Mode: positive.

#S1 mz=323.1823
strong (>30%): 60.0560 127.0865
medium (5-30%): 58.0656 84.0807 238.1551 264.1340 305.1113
Tentative composition C14H23N6O3+. Estimated probability 0.58. tR 0.4 min.
Peaks:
- 58.0656: C3H8N+
- 84.0807: C5H10N+
- 127.0865: C6H11N2O+
- 238.1551: C12H20N3O2+ loss of C2H3N3O
- 264.1340: C13H18N3O3+ loss of CH5N3

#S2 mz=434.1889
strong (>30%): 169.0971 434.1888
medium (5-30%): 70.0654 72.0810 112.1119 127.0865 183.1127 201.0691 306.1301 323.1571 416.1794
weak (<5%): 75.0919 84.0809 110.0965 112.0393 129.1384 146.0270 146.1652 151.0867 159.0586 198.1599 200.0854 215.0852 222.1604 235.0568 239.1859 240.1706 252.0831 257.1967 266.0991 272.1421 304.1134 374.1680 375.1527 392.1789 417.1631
Likely formula C17H31N5O4S2 ([M+H]+, ion C17H32N5O4S2+). Likely class: Carboxylic acids and derivatives. Estimated probability 0.87. tR 0.4 min.
Peaks:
- 70.0654: C4H8N+
- 72.0810: C4H10N+
- 75.0919: C3H11N2+
- 84.0809: C5H10N+
- 110.0965: C7H12N+
- 112.0393: C5H6NO2+
- 112.1119: C7H14N+
- 127.0865: C6H11N2O+
- 129.1384: C7H17N2+
- 146.0270: C5H8NO2S+
- 146.1652: C7H20N3+
- 151.0867: C8H11N2O+
- 159.0586: C6H11N2OS+
- 169.0971: C8H13N2O2+
- 183.1127: C9H15N2O2+
- 198.1599: C10H20N3O+
- 200.0854: C8H14N3OS+
- 222.1604: C12H20N3O+
- 239.1859: C12H23N4O+
- 240.1706: C12H22N3O2+
- 257.1967: C12H25N4O2+
- 266.0991: C9H20N3O2S2+
- 272.1421: C12H22N3O2S+
- 304.1134: C12H22N3O2S2+
- 306.1301: C12H24N3O2S2+
- 323.1571: C12H27N4O2S2+
- 374.1680: C15H28N5O2S2+ loss of C2H4O2
- 375.1527: C15H27N4O3S2+ loss of C2H5NO
- 392.1789: C15H30N5O3S2+ loss of C2H2O
- 416.1794: C17H30N5O3S2+ loss of H2O
- 417.1631: C17H29N4O4S2+ loss of NH3
- 434.1888: C17H32N5O4S2+ (precursor)

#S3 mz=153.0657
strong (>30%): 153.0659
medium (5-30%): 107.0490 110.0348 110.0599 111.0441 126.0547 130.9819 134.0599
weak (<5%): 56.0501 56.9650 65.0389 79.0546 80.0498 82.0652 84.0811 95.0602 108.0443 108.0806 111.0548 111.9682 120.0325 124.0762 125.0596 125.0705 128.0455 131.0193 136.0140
Composition C7H9N2O2+; not identified further. tR 0.4 min.

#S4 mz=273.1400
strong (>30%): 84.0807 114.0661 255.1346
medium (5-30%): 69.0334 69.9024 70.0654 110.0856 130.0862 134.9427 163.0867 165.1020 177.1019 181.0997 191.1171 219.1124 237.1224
Fragments with one fitting formula: 84.0807 C5H10N+, 70.0654 C4H8N+, 69.0334 C4H5O+. Commonly read as 84.0807 (lysine or pipecolate immonium), 70.0654 (proline immonium), though other structures fit. tR 0.4 min.

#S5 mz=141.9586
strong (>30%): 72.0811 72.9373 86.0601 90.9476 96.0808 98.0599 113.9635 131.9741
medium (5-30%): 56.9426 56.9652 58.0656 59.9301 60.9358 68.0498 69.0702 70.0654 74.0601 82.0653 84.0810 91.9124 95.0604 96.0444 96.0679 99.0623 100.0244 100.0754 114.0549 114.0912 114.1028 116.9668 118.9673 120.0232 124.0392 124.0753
Reads as iron adduct ion (FeC3H4NO2+). Estimated probability 0.90. tR 0.4 min.

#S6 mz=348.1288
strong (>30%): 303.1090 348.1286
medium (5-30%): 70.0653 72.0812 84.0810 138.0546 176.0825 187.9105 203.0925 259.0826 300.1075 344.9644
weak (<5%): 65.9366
Tentative composition C14H22NO9+. This ion alone may not settle the call. tR 0.4 min.

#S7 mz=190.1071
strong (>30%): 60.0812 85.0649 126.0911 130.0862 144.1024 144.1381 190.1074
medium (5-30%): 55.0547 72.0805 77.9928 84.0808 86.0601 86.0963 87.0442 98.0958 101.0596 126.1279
Composition C8H16NO4+; not identified further. Likely class: Carboxylic acids and derivatives. Estimated probability 1.00. tR 0.4 min.
Peaks:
- 55.0547: C4H7+
- 60.0812: C3H10N+
- 72.0805: C4H10N+
- 84.0808: C5H10N+
- 85.0649: C5H9O+
- 86.0601: C4H8NO+
- 86.0963: C5H12N+
- 87.0442: C4H7O2+
- 98.0958: C6H12N+ loss of C2H4O4
- 101.0596: C5H9O2+ loss of C3H7NO2
- 126.0911: C7H12NO+ loss of CH2O2 + H2O
- 130.0862: C6H12NO2+ loss of C2H4O2
- 144.1024: C7H14NO2+ loss of CH2O2
- 190.1074: C8H16NO4+ (precursor)

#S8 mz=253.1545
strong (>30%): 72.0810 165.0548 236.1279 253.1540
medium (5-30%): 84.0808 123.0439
[M+H]+ of C13H20N2O3, probably N-(4-aminobutyl)-3-(3,4-dihydroxyphenyl)propanimidic acid, NCCCCNC(=O)CCc1ccc(O)c(O)c1. Estimated probability 0.73. tR 0.4 min.
Possible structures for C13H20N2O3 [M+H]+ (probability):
- N-(4-aminobutyl)-3-(3,4-dihydroxyphenyl)propanimidic acid, NCCCCNC(=O)CCc1ccc(O)c(O)c1: 73%
- none of these: 27%
Peaks:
- 72.0810: C4H10N+ from *CCCCN
- 84.0808: C5H10N+
- 123.0439: C7H7O2+ from *Cc1ccc(O)c(O)c1
- 165.0548: C9H9O3+ from *C(=O)CCc1ccc(O)c(O)c1
- 236.1279: C13H18NO3+ loss of NH3
- 253.1540: C13H21N2O3+ (precursor)

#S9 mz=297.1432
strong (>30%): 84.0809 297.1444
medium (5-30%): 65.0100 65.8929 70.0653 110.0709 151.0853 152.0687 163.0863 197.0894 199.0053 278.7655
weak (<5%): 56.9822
Tentative composition C14H21N2O5+. Likely class: Carboxylic acids and derivatives. A better scan would help confirm this. Estimated probability 0.86. tR 0.5 min.
Peaks:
- 70.0653: C4H8N+
- 84.0809: C5H10N+
- 163.0863: C9H11N2O+
- 297.1444: C14H21N2O5+ (precursor)

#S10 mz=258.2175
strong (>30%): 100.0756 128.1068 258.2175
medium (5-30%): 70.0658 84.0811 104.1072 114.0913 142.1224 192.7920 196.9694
Likely formula C13H27N3O2 ([M+H]+, ion C13H28N3O2+). Estimated probability 0.86. tR 0.5 min.
Possible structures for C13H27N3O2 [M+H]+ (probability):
- CCCC(=O)NCCCCNCCCNC(C)=O (in silico): 12%
- CCCC(=O)NCCCNCCCCNC(C)=O (in silico): 7%
- none of these: 81%
Peaks:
- 70.0658: C4H8N+
- 84.0811: C5H10N+
- 100.0756: C5H10NO+
- 104.1072: C5H14NO+
- 114.0913: C6H12NO+
- 128.1068: C7H14NO+
- 142.1224: C8H16NO+
- 258.2175: C13H28N3O2+ (precursor)

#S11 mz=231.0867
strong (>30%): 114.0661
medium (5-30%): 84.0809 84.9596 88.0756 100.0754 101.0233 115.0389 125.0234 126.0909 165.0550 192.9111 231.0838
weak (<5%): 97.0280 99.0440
Fragments with one fitting formula: 125.0234 C6H5O3+, 115.0389 C5H7O3+, 114.0661 C4H8N3O+, 101.0233 C4H5O3+, 88.0756 C4H10NO+, 84.0809 C5H10N+. tR 0.5 min.

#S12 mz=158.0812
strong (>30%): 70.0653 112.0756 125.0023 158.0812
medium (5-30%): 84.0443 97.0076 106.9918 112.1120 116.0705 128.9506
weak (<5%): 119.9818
Likely formula C7H11NO3 ([M+H]+, ion C7H12NO3+). Estimated probability 0.78. tR 0.5 min.
Peaks:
- 70.0653: C4H8N+ loss of C3H4O3
- 84.0443: C4H6NO+ loss of C3H6O2
- 112.0756: C6H10NO+ loss of CH2O2
- 116.0705: C5H10NO2+ loss of C2H2O
- 158.0812: C7H12NO3+ (precursor)

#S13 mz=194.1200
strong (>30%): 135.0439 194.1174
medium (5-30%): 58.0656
Likely formula C11H15NO2 ([M+H]+, ion C11H16NO2+). Estimated probability 0.90. tR 0.5 min.
Possible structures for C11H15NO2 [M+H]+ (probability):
- Butyl 4-aminobenzoate, CCCCOC(=O)c1ccc(N)cc1: 30%
- pentyl pyridine-4-carboxylate, CCCCCOC(=O)c1ccncc1: 7%
- none of these: 63%
Peaks:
- 58.0656: C3H8N+
- 135.0439: C8H7O2+ loss of C3H9N
- 194.1174: C11H16NO2+ (precursor)

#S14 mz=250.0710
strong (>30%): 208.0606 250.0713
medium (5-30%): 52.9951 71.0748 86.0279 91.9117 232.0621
Likely formula C12H11NO5 ([M+H]+, ion C12H12NO5+). A better scan would help confirm this. Estimated probability 0.82. tR 0.6 min.
Possible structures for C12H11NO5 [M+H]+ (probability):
- CC(=O)C(=Cc1cc(O)cc([N+](=O)[O-])c1)C(C)=O (in silico): 7%
- 2-acetamido-3-(1,3-benzodioxol-5-yl)prop-2-enoic acid, CC(=O)NC(=Cc1ccc2c(c1)OCO2)C(=O)O: 6%
- (5-methoxy-3-methyl-4,7-dioxo-1H-indol-2-yl) acetate, COC1=CC(=O)c2[nH]c(OC(C)=O)c(C)c2C1=O: 5%
- none of these: 82%
Peaks:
- 208.0606: C10H10NO4+ loss of C2H2O
- 250.0713: C12H12NO5+ (precursor)

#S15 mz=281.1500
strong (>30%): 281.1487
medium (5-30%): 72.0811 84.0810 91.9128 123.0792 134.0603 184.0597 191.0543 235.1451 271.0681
Composition C14H21N2O4+; not identified further. A better scan would help confirm this. Estimated probability 0.93. tR 0.6 min.
Possible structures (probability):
- C[N+](C)(C)CC(=O)NC(Cc1ccc(O)cc1)C(=O)O as [M]+: 30%
- Val-Tyr, CC(C)C(N)C(=O)NC(Cc1ccc(O)cc1)C(=O)O as [M+H]+: 8%
- none of these: 62%
Peaks:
- 72.0811: C4H10N+
- 84.0810: C5H10N+
- 134.0603: C8H8NO+
- 184.0597: C8H10NO4+ loss of C6H11N
- 235.1451: C13H19N2O2+ loss of CH2O2
- 281.1487: C14H21N2O4+ (precursor)

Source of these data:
Organism: Mus musculus
MS platform: Q Exactive
This injection: setting: chronic disruption of rhythms; material: feces; strain: C57BL/6N; treatment: heat-killed Mycobacterium vaccae immunization (vs vehicle); latitude and longitude as deposited: 40.10 N, 107.25 W; method: C18 reverse phase, positive mode, Q Exactive; time: day -1; social defeat: SHC
Data set: ONR Primary - Stool
MassIVE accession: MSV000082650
